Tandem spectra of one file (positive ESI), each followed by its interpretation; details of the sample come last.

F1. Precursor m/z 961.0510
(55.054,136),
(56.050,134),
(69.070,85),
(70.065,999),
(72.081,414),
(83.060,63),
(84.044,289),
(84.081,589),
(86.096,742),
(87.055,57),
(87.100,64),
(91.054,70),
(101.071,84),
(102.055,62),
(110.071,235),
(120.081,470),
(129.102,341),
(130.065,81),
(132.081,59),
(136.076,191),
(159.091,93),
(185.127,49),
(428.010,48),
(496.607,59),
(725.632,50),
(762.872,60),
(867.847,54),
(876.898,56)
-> By mass alone: 159.091 C10H11N2+, 136.076 C8H10NO+, 132.081 C9H10N+, 130.065 C9H8N+, 129.102 C6H13N2O+, 120.081 C8H10N+, 110.071 C5H8N3+, 102.055 C4H8NO2+, 101.071 C4H9N2O+, 91.054 C7H7+, 87.055 C3H7N2O+, 86.096 C5H12N+, 84.081 C5H10N+, 84.044 C4H6NO+, 83.060 C4H7N2+, 72.081 C4H10N+, 70.065 C4H8N+, 69.070 C5H9+, 56.050 C3H6N+, 55.054 C4H7+. Commonly read as 136.076 (tyrosine immonium), 120.081 (phenylalanine immonium), 110.071 (histidine immonium), though other structures fit. No confident formula. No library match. It comes off at 299 s.

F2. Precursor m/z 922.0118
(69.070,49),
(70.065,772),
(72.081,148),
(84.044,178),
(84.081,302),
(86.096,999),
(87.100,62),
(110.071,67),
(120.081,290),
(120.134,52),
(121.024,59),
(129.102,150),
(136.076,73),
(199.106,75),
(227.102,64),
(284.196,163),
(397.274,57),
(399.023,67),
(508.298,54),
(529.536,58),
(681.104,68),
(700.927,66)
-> By mass alone: 136.076 C8H10NO+, 129.102 C6H13N2O+, 120.081 C8H10N+, 110.071 C5H8N3+, 86.096 C5H12N+, 84.081 C5H10N+, 84.044 C4H6NO+, 72.081 C4H10N+, 70.065 C4H8N+. Commonly read as 120.081 (phenylalanine immonium), 86.096 (leucine or isoleucine immonium), 84.081 (lysine or pipecolate immonium), though other structures fit. No confident formula. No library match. It comes off at 325 s.

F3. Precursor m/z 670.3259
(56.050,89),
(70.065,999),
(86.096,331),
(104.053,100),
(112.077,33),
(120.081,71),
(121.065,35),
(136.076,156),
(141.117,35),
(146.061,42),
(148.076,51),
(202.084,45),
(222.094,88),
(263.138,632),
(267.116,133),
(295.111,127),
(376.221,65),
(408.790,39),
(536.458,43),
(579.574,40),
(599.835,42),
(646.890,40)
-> By mass alone: 136.076 C8H10NO+, 120.081 C8H10N+, 86.096 C5H12N+, 70.065 C4H8N+, 56.050 C3H6N+. Commonly read as 136.076 (tyrosine immonium), 86.096 (leucine or isoleucine immonium), 70.065 (proline immonium), though other structures fit. No confident formula. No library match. It comes off at 295 s.

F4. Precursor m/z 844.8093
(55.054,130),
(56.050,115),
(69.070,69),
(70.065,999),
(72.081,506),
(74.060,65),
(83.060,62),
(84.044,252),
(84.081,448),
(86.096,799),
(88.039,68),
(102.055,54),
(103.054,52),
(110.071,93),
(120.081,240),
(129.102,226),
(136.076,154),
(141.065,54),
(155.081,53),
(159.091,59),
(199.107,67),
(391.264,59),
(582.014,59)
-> By mass alone: 155.081 C7H11N2O2+, 141.065 C6H9N2O2+, 136.076 C8H10NO+, 129.102 C6H13N2O+, 120.081 C8H10N+, 110.071 C5H8N3+, 103.054 C8H7+, 102.055 C4H8NO2+, 88.039 C3H6NO2+, 86.096 C5H12N+, 84.081 C5H10N+, 84.044 C4H6NO+, 83.060 C4H7N2+, 74.060 C3H8NO+, 72.081 C4H10N+, 70.065 C4H8N+, 69.070 C5H9+, 56.050 C3H6N+, 55.054 C4H7+. Commonly read as 136.076 (tyrosine immonium), 120.081 (phenylalanine immonium), 86.096 (leucine or isoleucine immonium), though other structures fit. No confident formula. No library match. It comes off at 298 s.

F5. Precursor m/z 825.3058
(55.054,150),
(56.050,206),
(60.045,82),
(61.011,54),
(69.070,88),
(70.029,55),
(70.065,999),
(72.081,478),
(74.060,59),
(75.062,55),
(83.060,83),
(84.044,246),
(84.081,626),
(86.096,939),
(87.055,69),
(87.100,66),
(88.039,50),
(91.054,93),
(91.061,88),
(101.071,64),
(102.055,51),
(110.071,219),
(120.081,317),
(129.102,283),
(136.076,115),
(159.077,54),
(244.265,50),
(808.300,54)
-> By mass alone: 159.077 C6H11N2O3+, 136.076 C8H10NO+, 129.102 C6H13N2O+, 120.081 C8H10N+, 110.071 C5H8N3+, 102.055 C4H8NO2+, 101.071 C4H9N2O+, 91.054 C7H7+, 88.039 C3H6NO2+, 87.055 C3H7N2O+, 86.096 C5H12N+, 84.081 C5H10N+, 84.044 C4H6NO+, 83.060 C4H7N2+, 74.060 C3H8NO+, 72.081 C4H10N+, 70.065 C4H8N+, 70.029 C3H4NO+, 69.070 C5H9+, 60.045 C2H6NO+, 56.050 C3H6N+, 55.054 C4H7+. Commonly read as 120.081 (phenylalanine immonium), 110.071 (histidine immonium), 86.096 (leucine or isoleucine immonium), though other structures fit. No confident formula. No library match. It comes off at 296 s.

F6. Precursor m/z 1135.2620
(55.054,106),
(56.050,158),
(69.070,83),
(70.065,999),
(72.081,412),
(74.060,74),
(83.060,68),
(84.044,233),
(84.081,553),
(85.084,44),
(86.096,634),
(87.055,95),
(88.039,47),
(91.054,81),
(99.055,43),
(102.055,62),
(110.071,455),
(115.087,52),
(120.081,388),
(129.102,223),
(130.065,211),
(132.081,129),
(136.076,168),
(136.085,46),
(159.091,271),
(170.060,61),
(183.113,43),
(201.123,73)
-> By mass alone: 159.091 C10H11N2+, 136.076 C8H10NO+, 132.081 C9H10N+, 130.065 C9H8N+, 129.102 C6H13N2O+, 120.081 C8H10N+, 115.087 C5H11N2O+, 110.071 C5H8N3+, 102.055 C4H8NO2+, 91.054 C7H7+, 87.055 C3H7N2O+, 86.096 C5H12N+, 84.081 C5H10N+, 84.044 C4H6NO+, 83.060 C4H7N2+, 74.060 C3H8NO+, 72.081 C4H10N+, 70.065 C4H8N+, 69.070 C5H9+, 56.050 C3H6N+, 55.054 C4H7+. Commonly read as 159.091 (tryptophan immonium), 136.076 (tyrosine immonium), 130.065 (indole methylene), though other structures fit. No confident formula. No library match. It comes off at 292 s.

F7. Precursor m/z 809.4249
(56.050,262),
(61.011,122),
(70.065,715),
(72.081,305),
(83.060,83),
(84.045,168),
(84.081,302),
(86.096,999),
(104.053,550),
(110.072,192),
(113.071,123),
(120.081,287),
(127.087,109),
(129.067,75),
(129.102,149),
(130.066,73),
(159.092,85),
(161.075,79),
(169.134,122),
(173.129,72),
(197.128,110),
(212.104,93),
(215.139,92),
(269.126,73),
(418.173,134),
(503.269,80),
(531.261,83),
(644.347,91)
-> By mass alone: 169.134 C9H17N2O+, 129.102 C6H13N2O+, 127.087 C6H11N2O+, 120.081 C8H10N+, 113.071 C5H9N2O+, 86.096 C5H12N+, 84.081 C5H10N+, 84.045 C4H6NO+, 83.060 C4H7N2+, 72.081 C4H10N+, 70.065 C4H8N+, 56.050 C3H6N+. Commonly read as 120.081 (phenylalanine immonium), 86.096 (leucine or isoleucine immonium), 84.081 (lysine or pipecolate immonium), though other structures fit. No confident formula. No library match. It comes off at 293 s.

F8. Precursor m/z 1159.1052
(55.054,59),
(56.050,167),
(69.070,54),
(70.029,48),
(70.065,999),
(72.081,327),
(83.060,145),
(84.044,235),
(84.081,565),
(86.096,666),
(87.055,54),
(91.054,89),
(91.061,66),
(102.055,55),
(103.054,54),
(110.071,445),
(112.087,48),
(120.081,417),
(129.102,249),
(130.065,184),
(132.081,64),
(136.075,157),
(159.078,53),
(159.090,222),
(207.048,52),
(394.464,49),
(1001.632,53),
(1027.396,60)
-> By mass alone: 136.075 C8H10NO+, 132.081 C9H10N+, 130.065 C9H8N+, 129.102 C6H13N2O+, 120.081 C8H10N+, 110.071 C5H8N3+, 103.054 C8H7+, 102.055 C4H8NO2+, 91.054 C7H7+, 87.055 C3H7N2O+, 86.096 C5H12N+, 84.081 C5H10N+, 84.044 C4H6NO+, 83.060 C4H7N2+, 72.081 C4H10N+, 70.065 C4H8N+, 69.070 C5H9+, 56.050 C3H6N+, 55.054 C4H7+. Commonly read as 136.075 (tyrosine immonium), 130.065 (indole methylene), 120.081 (phenylalanine immonium), though other structures fit. No confident formula. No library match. It comes off at 293 s.

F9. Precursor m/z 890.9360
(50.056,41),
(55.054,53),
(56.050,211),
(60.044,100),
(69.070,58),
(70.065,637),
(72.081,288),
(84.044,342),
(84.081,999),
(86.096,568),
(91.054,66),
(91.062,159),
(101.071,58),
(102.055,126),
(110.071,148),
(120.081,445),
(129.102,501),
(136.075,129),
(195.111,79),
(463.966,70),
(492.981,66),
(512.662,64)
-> By mass alone: 129.102 C6H13N2O+, 120.081 C8H10N+, 110.071 C5H8N3+, 102.055 C4H8NO2+, 101.071 C4H9N2O+, 91.054 C7H7+, 86.096 C5H12N+, 84.081 C5H10N+, 84.044 C4H6NO+, 72.081 C4H10N+, 70.065 C4H8N+, 69.070 C5H9+, 60.044 C2H6NO+, 56.050 C3H6N+, 55.054 C4H7+. Commonly read as 120.081 (phenylalanine immonium), 86.096 (leucine or isoleucine immonium), 84.081 (lysine or pipecolate immonium), though other structures fit. No confident formula. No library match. It comes off at 320 s.

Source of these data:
Organism or sample type: Mus musculus
Instrument: Q Exactive
Material: duodenum
Extract: 70% methanol
Genotype: Baat knockout
Project: BAAT knockout mouse metabolome
Tags: Mouse, bile acid, BAAT
